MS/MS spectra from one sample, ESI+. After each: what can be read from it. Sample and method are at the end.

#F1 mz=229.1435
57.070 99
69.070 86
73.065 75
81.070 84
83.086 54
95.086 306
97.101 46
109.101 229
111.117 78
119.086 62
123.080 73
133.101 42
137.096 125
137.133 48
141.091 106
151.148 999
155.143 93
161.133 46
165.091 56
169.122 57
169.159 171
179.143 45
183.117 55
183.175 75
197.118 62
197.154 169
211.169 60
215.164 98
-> Ion C12H21O4+, likely [M+H]+ of C12H20O4; structure open. (p = 0.85). Retention 19.0 min.

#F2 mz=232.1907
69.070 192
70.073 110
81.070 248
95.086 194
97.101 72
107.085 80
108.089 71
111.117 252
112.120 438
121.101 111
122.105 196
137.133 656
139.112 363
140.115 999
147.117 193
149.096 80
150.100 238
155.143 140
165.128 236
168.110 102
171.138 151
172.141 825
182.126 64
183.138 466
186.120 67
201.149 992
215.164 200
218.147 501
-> Mass differences fit NH3 to 215.164, CH5N to 201.149. Assigned ions: 201.149 C11H21O3+, 183.138 C11H19O2+, 139.112 C9H15O+, 137.133 C10H17+, 111.117 C8H15+, 81.070 C6H9+. Ion C12H26NO3+, likely [M+NH4]+ of C12H22O3; structure open. (p = 1.00). Retention 19.2 min.

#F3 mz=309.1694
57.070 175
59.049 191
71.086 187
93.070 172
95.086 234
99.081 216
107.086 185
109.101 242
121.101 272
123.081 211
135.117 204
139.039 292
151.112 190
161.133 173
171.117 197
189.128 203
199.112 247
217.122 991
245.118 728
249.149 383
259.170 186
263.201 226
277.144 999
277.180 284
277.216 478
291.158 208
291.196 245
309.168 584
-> Mass differences fit H2O to 291.158, CH4O to 277.144, C2H4O2 to 249.149. By mass alone: 171.117 C13H15+, 139.039 C7H7O3+, 135.117 C10H15+, 123.081 C8H11O+, 121.101 C9H13+, 109.101 C8H13+, 99.081 C6H11O+, 95.086 C7H11+. Candidate ion formulas, none certain: C17H25O5+ (score 0.89, explains 81%). The first would be C17H24O5 as [M+H]+. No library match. Retention 20.0 min.

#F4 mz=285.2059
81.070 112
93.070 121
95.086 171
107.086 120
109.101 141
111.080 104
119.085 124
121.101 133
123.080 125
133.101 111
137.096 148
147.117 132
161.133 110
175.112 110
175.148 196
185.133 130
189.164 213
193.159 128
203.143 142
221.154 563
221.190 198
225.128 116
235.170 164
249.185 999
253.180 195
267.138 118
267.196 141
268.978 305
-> Mass differences fit H2O to 267.196, CH4O to 253.180, 2 H2O to 249.185, CH2O2 + H2O to 221.190. Ion C16H29O4+, likely [M+H]+ of C16H28O4; structure open. This scan alone may not settle the call. (p = 0.75). Retention 18.6 min.

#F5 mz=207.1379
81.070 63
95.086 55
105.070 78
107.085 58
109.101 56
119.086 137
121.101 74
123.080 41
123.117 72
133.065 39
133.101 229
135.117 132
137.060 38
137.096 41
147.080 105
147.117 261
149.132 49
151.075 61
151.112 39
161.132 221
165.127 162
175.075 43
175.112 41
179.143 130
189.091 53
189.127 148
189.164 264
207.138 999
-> Mass differences fit H2O to 189.127, C2H2O to 165.127, CH2O2 to 161.132, C2H4O2 to 147.117. Peaks explained: 161.132 C12H17+, 147.117 C11H15+, 133.101 C10H13+. The ion is C13H19O2+. (p = 1.00). Retention 19.3 min.

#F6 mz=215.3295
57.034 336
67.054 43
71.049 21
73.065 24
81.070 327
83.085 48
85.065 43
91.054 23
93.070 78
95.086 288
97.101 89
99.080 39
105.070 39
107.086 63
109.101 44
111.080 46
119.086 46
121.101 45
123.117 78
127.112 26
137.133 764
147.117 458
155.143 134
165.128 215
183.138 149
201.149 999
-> No confident formula. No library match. Retention 18.8 min.

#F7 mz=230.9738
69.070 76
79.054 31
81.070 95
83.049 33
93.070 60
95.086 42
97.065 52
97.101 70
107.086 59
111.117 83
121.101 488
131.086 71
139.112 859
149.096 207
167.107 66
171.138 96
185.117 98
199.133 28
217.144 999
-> No confident formula. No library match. Retention 19.6 min.

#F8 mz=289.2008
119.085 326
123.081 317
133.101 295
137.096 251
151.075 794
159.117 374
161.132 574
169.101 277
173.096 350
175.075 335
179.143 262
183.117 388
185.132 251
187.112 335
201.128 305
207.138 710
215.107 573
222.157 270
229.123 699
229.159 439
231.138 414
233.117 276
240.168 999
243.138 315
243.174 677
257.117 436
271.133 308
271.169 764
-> The ion is C15H29O5+. This scan alone may not settle the call. Retention 18.8 min.

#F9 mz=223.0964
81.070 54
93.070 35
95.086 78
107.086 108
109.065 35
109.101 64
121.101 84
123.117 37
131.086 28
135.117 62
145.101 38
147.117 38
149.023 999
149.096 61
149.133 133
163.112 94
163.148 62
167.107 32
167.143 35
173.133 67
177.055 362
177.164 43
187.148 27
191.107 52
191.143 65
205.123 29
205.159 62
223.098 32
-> Mass differences fit C2H6O to 177.055. Peaks explained: 177.055 C10H9O3+, 149.023 C8H5O3+, 121.101 C9H13+, 109.101 C8H13+, 107.086 C8H11+, 95.086 C7H11+. [M+H]+ of C12H14O4; probably Diethyl phthalate, CCOC(=O)c1ccccc1C(=O)OCC or a near isomer. Likely class: Benzene and substituted derivatives. (p = 0.89). Retention 19.6 min.
Chance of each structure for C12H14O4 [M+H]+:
- Diethyl phthalate, CCOC(=O)c1ccccc1C(=O)OCC (41%)
- other (59%)

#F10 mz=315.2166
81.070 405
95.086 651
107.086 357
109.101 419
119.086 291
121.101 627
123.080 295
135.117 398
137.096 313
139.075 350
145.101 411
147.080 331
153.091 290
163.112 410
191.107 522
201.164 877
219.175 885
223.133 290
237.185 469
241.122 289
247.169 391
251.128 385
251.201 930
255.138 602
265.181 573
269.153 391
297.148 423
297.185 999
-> Mass differences fit CH2O2 + H2O to 251.201. Ion C17H31O5+, likely [M+H]+ of C17H30O5; structure open. (p = 0.91). Retention 18.6 min.

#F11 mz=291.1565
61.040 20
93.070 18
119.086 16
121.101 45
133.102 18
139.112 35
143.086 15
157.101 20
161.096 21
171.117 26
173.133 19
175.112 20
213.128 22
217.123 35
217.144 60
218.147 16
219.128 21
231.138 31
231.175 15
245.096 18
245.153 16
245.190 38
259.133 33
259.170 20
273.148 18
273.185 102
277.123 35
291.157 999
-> The ion is C15H24NaO4+. This ion alone may not settle the call. (p = 0.92). Retention 19.5 min.

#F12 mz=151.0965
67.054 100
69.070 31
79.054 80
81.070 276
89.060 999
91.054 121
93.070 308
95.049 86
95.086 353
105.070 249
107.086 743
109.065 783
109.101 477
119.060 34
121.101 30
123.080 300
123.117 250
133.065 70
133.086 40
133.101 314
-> Ion C6H15O4+, likely [M+H]+ of C6H14O4; structure open. Much of the strong signal is not assigned to this ion. Retention 18.8 min.

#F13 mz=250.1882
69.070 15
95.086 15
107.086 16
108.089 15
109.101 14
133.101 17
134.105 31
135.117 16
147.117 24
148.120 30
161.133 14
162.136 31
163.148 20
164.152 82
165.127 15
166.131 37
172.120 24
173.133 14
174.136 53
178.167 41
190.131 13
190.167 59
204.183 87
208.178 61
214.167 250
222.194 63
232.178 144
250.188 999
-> Mass differences fit H2O to 232.178, CO to 222.194, 2 H2O to 214.167, CH2O2 to 204.183. The ion is C16H25O2+. What was isolated is the M+1 isotope of that ion. Retention 19.7 min.

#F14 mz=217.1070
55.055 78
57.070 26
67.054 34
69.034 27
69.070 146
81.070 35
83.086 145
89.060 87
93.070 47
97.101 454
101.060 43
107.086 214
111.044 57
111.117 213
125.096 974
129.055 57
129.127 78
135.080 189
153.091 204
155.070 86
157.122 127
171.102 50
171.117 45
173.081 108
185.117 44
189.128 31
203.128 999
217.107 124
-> Mass differences fit CH2O2 + H2O to 153.091. Fragment formulas: 153.091 C9H13O2+, 135.080 C9H11O+, 125.096 C8H13O+, 111.117 C8H15+, 107.086 C8H11+, 97.101 C7H13+. The ion is C10H17O5+. (p = 0.95). Retention 18.7 min.

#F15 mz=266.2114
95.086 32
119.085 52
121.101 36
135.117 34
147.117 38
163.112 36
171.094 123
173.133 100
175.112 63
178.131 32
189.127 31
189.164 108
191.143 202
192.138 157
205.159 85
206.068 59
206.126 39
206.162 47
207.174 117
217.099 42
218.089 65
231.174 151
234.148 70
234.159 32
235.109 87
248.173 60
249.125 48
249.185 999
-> Mass differences fit NH3 to 249.185, H2O + NH3 to 231.174. Ion C16H28NO2+, likely [M+NH4]+ of C16H24O2; structure open. (p = 0.88). Retention 19.0 min.

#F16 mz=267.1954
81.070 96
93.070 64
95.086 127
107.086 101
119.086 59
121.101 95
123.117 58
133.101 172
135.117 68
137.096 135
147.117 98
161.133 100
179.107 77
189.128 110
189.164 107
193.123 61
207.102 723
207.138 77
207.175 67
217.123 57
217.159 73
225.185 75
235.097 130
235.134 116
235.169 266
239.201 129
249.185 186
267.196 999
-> Mass differences fit H2O to 249.185, CO to 239.201, CH4O to 235.169, C2H2O to 225.185. Assigned ions: 249.185 C16H25O2+, 239.201 C15H27O2+, 235.169 C15H23O2+, 137.096 C9H13O+, 133.101 C10H13+, 95.086 C7H11+. The ion is C16H27O3+. (p = 1.00). Retention 19.8 min.

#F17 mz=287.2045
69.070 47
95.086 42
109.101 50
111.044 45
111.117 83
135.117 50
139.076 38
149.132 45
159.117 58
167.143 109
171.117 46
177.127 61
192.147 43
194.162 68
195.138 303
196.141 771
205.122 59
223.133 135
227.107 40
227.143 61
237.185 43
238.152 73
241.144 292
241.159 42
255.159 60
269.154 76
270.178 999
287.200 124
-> Mass differences fit NH3 to 270.178, C3H9NO2 to 196.141. By mass alone: 167.143 C11H19O+, 111.117 C8H15+, 109.101 C8H13+. No confident formula. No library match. Retention 19.4 min.

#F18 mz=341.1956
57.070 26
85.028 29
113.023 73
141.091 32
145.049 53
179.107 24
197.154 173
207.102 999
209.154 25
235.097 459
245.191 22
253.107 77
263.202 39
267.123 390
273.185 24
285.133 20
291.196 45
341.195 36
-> Ion C18H29O6+, likely [M+H]+ of C18H28O6; structure open. (p = 0.89). Retention 19.8 min.

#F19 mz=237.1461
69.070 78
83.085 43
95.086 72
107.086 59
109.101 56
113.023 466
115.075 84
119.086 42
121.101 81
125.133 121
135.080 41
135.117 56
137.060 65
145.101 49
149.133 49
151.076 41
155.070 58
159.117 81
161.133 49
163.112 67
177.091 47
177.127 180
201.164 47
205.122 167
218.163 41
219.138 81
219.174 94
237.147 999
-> Ion C12H22NaO3+, likely [M+Na]+ of C12H22O3; structure open. This ion alone may not settle the call. (p = 0.91). Retention 18.6 min.

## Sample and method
Listed for the study as a whole: Synechococcus, environmental samples
Instrument: Q Exactive HF
Preparation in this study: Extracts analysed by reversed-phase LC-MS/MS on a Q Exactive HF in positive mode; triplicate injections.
Run details: method: positive mode LC-MS/MS, Q Exactive HF
Data set: DOM Interlab-LCMS 2021 - Lab24
Repository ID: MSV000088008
